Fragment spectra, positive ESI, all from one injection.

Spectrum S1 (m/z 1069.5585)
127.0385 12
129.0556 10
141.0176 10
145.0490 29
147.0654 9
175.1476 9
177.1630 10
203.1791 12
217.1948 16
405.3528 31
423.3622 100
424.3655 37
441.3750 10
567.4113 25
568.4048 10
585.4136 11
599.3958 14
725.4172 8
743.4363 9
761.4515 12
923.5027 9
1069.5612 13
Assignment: Tentatively Soyasaponin bg, CC1=C(O)C(=O)CC(OC2CC(C)(C)CC3C4=CCC5C6(C)CCC(OC7OC(C(=O)O)C(O)C(O)C7OC7OC(CO)C(O)C(O)C7OC7OC(C)C(O)C(O)C7O)C(C)(CO)C6CCC5(C)C4(C)CCC23C)O1 or a related isomer (C54H84O21, [M+H]+). Elutes at 307 s.
Chance of each structure for C54H84O21 [M+H]+: Soyasaponin bg, CC1=C(O)C(=O)CC(OC2CC(C)(C)CC3C4=CCC5C6(C)CCC(OC7OC(C(=O)O)C(O)C(O)C7OC7OC(CO)C(O)C(O)C7OC7OC(C)C(O)C(O)C7O)C(C)(CO)C6CCC5(C)C4(C)CCC23C)O1 0.70 | not listed 0.30
Peaks: 127.0385: C6H7O3+ | 141.0176: C6H5O4+ | 145.0490: C6H9O4+ | 147.0654: C6H11O4+ | 175.1476: C13H19+ | 177.1630: C13H21+ | 203.1791: C15H23+ | 217.1948: C16H25+ | 423.3622: C30H47O+ | 725.4172: C31H65O18+ | 743.4363: C42H63O11+ | 761.4515: C35H69O17+ | 1069.5612: precursor

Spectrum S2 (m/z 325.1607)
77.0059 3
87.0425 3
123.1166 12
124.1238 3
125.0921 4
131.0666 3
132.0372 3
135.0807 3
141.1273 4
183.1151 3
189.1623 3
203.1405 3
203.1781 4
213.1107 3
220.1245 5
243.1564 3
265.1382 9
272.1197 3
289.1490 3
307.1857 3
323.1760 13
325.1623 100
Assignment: Tentative composition C15H26NaO6+. A better scan would help confirm this. Elutes at 307 s.

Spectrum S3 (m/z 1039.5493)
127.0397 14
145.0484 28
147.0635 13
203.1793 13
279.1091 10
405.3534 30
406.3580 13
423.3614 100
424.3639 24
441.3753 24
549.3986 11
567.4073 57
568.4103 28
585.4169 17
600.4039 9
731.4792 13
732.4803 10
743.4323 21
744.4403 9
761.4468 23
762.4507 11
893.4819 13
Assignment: [M+H]+ of C53H82O20; probably 3-Rha(1-2)Ara(1-2)GluA-22-DDMP Soyasaponenol B (NMR), CC1=C(O)C(=O)CC(OC2CC(C)(C)CC3C4=CCC5C6(C)CCC(OC7OC(C(=O)O)C(O)C(O)C7OC7OCC(O)C(O)C7OC7OC(C)C(O)C(O)C7O)C(C)(CO)C6CCC5(C)C4(C)CCC23C)O1 or a near isomer. Elutes at 310 s.
Chance of each structure for C53H82O20 [M+H]+: 3-Rha(1-2)Ara(1-2)GluA-22-DDMP Soyasaponenol B (NMR), CC1=C(O)C(=O)CC(OC2CC(C)(C)CC3C4=CCC5C6(C)CCC(OC7OC(C(=O)O)C(O)C(O)C7OC7OCC(O)C(O)C7OC7OC(C)C(O)C(O)C7O)C(C)(CO)C6CCC5(C)C4(C)CCC23C)O1 0.79 | not listed 0.21
Peaks: 145.0484: C6H9O4+ | 203.1793: C15H23+ | 423.3614: C30H47O+ | 585.4169: C29H61O11+ | 731.4792: C35H71O15+ | 732.4803: C42H68O10+• | 743.4323: C42H63O11+ | 761.4468: C42H65O12+

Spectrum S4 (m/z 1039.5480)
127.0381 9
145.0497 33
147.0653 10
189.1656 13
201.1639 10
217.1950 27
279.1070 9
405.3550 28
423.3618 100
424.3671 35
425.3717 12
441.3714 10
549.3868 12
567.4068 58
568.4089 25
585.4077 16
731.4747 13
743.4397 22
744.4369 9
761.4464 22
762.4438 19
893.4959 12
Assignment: [M+H]+ of C53H82O20; probably 3-Rha(1-2)Ara(1-2)GluA-22-DDMP Soyasaponenol B (NMR), CC1=C(O)C(=O)CC(OC2CC(C)(C)CC3C4=CCC5C6(C)CCC(OC7OC(C(=O)O)C(O)C(O)C7OC7OCC(O)C(O)C7OC7OC(C)C(O)C(O)C7O)C(C)(CO)C6CCC5(C)C4(C)CCC23C)O1 or a near isomer. Likely class: Organooxygen compounds. Elutes at 312 s.
Chance of each structure for C53H82O20 [M+H]+: 3-Rha(1-2)Ara(1-2)GluA-22-DDMP Soyasaponenol B (NMR), CC1=C(O)C(=O)CC(OC2CC(C)(C)CC3C4=CCC5C6(C)CCC(OC7OC(C(=O)O)C(O)C(O)C7OC7OCC(O)C(O)C7OC7OC(C)C(O)C(O)C7O)C(C)(CO)C6CCC5(C)C4(C)CCC23C)O1 0.80 | not listed 0.20
Peaks: 127.0381: C6H7O3+ | 145.0497: C6H9O4+ | 147.0653: C6H11O4+ | 201.1639: C15H21+ | 217.1950: C16H25+ | 279.1070: C11H19O8+ | 405.3550: C23H49O5+ | 423.3618: C30H47O+ | 441.3714: C30H49O2+ | 731.4747: C35H71O15+ | 743.4397: C35H67O16+ | 761.4464: C42H65O12+

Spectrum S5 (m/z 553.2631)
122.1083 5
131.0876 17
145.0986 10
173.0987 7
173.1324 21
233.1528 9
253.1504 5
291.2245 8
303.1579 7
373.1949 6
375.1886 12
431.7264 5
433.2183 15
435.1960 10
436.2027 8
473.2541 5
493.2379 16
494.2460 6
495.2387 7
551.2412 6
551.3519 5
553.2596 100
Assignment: The ion is C26H42NaO11+. A better scan would help confirm this. Elutes at 312 s.

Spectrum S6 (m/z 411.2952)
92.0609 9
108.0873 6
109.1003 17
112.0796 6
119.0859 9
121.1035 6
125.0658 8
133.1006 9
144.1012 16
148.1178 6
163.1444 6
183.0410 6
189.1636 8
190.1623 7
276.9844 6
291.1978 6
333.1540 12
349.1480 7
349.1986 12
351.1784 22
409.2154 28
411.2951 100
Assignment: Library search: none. No confident formula. Small ions: 133.1006 C10H13+, 119.0859 C9H11+, 109.1003 C8H13+. Elutes at 312 s.

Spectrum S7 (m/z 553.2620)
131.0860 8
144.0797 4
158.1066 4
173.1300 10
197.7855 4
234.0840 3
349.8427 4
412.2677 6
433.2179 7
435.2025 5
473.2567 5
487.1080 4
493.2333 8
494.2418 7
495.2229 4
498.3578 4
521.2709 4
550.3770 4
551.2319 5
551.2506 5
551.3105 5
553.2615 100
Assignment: Tentative composition C26H42NaO11+. Elutes at 313 s.

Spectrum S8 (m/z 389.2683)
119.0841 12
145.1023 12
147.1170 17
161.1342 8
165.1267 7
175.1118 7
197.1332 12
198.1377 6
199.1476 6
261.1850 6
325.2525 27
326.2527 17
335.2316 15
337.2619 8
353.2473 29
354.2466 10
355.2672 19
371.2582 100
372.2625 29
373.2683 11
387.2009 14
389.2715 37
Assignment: The ion is C24H37O4+. Likely class: Steroids and steroid derivatives. A better scan would help confirm this. Elutes at 313 s.
Chance of each structure: CC(CCC(=O)O)C1CCC2C3C(O)C(O)C4CC(O)CCC4(C)C3CC(O)C12C as [M+H-2H2O]+ 0.20 | 3,12-Diketocholanic acid, CC(CCC(=O)O)C1CCC2C3CCC4CC(=O)CCC4(C)C3CC(=O)C12C as [M+H]+ 0.08 | 7-Ketodeoxycholic acid, CC(CCC(=O)O)C1CCC2C3C(=O)CC4CC(O)CCC4(C)C3CC(O)C12C as [M+H-H2O]+ 0.05 | 3beta,7alpha,12alpha-Trihydroxychol-5-en-24-oic Acid, CC(CCC(=O)O)C1CCC2C3C(O)C=C4CC(O)CCC4(C)C3CC(O)C12C as [M+H-H2O]+ 0.04 | not listed 0.63
Peaks: 147.1170: C11H15+ | 165.1267: C11H17O+ | 175.1118: C12H15O+ | 199.1476: C15H19+ | 261.1850: C17H25O2+ | 325.2525: C23H33O+ (loss of CH2O2 + H2O) | 353.2473: C24H33O2+ (loss of 2 H2O) | 371.2582: C24H35O3+ (loss of H2O) | 389.2715: precursor

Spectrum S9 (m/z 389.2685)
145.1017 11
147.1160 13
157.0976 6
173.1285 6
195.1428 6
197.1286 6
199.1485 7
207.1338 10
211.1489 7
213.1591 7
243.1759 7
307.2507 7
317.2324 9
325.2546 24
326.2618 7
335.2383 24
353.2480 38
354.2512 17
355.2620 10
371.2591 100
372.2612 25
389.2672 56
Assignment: The ion is C24H37O4+. A better scan would help confirm this. Elutes at 314 s.

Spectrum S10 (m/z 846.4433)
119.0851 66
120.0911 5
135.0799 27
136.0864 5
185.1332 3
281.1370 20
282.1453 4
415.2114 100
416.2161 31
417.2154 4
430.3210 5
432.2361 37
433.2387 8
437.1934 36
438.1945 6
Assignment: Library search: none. No confident formula. Small ions: 135.0799 C9H11O+, 119.0851 C9H11+. Elutes at 317 s.

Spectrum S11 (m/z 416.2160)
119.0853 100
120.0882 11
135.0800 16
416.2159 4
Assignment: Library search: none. Ranked ion formulas (unconfirmed): C20H31N3NaO5+ (73% of fragment height). Small ions: 135.0800 C9H11O+, 119.0853 C9H11+. Elutes at 318 s.

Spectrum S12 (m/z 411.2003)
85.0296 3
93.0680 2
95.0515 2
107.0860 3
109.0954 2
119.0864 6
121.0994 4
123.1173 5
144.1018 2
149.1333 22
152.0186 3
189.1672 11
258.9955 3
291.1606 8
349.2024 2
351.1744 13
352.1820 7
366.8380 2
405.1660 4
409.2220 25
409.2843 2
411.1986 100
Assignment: Tentative composition C19H32NaO8+. A better scan would help confirm this. Elutes at 319 s.

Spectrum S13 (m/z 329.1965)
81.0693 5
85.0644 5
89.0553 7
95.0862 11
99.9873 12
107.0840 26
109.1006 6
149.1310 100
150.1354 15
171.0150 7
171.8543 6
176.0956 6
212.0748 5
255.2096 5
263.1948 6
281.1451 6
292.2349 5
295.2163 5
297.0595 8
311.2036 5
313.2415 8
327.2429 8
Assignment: Tentative composition C17H29O6+. A better scan would help confirm this. Some main peaks are unassigned, so the spectrum may be mixed. Elutes at 319 s.

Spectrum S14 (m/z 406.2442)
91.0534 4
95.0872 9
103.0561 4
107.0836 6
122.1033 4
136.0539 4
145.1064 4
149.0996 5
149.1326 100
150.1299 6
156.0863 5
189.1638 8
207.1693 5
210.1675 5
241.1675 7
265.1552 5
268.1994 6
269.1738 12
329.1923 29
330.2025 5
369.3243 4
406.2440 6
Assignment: Likely formula C19H32O8 ([M+NH4]+, ion C19H36NO8+). A better scan would help confirm this. Elutes at 320 s.
Chance of each structure for C19H32O8 [M+NH4]+: CCC=CCC1C(CC(=O)OC)CCC1OC1OC(CO)C(O)C(O)C1O 0.10 | CCC=CCC1CCCC(C(=O)OC)C1OC1OC(CO)C(O)C(O)C1O 0.04 | Rehmaionoside C, CC(=O)C=CC1(O)C(C)(C)CCCC1(C)OC1OC(CO)C(O)C(O)C1O 0.03 | not listed 0.83
Peaks: 91.0534: C7H7+ | 149.1326: C11H17+ | 189.1638: C14H21+ | 269.1738: C15H25O4+ | 406.2440: precursor

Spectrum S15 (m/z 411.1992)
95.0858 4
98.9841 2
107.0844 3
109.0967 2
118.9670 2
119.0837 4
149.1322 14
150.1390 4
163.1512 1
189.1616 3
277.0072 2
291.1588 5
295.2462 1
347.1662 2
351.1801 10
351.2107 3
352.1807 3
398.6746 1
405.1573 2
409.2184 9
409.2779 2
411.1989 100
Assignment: Tentative composition C19H32NaO8+. Elutes at 321 s.
Peaks: 95.0858: C7H11+ | 107.0844: C8H11+ | 149.1322: C11H17+ | 291.1588: C17H23O4+ | 347.1662: C14H28NaO8+ (loss of C5H4) | 351.1801: C19H27O6+ (loss of H5NaO2) | 411.1989: precursor

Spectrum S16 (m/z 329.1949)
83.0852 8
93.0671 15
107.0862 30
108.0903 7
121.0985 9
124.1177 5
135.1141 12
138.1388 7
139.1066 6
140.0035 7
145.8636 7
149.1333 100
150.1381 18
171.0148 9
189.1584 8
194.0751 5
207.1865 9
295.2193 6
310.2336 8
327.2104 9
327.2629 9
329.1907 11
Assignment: Tentative composition C17H29O6+. A better scan would help confirm this. Elutes at 321 s.

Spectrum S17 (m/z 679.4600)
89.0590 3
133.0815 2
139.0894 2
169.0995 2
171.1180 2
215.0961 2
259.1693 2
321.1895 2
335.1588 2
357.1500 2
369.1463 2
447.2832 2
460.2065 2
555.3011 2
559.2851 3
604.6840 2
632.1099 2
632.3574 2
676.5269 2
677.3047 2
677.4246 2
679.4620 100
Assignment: Tentative composition C33H68NaO12+. Another ion of the same compound would help confirm this. Elutes at 321 s.

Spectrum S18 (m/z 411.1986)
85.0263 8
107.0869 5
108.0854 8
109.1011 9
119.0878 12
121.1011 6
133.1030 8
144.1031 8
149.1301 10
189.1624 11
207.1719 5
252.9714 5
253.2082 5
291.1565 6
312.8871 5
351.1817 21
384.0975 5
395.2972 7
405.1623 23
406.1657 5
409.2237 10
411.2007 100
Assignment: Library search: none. No confident formula. Small ions: 121.1011 C9H13+, 109.1011 C8H13+. Elutes at 322 s.

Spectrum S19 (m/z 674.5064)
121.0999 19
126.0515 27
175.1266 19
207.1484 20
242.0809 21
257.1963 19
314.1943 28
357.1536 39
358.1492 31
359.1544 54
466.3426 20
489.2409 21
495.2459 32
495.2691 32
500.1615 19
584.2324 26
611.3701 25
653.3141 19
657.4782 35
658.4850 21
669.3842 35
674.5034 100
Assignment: Tentative composition C33H72NO12+. A better scan would help confirm this. Elutes at 322 s.

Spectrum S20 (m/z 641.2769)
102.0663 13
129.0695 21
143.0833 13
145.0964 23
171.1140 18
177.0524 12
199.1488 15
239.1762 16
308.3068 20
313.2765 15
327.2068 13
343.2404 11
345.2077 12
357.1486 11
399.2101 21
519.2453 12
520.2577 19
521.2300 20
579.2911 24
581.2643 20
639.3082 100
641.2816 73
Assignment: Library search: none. No confident formula. Small ions: 145.0964 C6H13N2O2+, 129.0695 C10H9+. Elutes at 323 s.

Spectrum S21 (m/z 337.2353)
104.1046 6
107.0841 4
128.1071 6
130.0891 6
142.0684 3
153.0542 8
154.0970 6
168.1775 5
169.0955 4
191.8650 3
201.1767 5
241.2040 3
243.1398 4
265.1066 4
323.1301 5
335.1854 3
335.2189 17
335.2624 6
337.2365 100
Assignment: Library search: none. No confident formula. Small ions: 154.0970 C7H12N3O+, 153.0542 C8H9O3+, 128.1071 C7H14NO+. Elutes at 324 s.

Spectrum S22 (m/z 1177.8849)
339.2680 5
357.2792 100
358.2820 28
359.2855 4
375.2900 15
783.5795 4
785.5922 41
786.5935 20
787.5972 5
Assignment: Tentative composition C71H122N2O9P+. A better scan would help confirm this. Elutes at 329 s.
Peaks: 339.2680: C24H35O+ | 357.2792: C24H37O2+

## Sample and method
Sample origin: Homo sapiens
Mass spectrometer: maXis impact HD
Material: stool (fecal swab)
Method: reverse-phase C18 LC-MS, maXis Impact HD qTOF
Extract: 90% ethanol-water
Data set: American Gut Phase 1 - Metabolomics
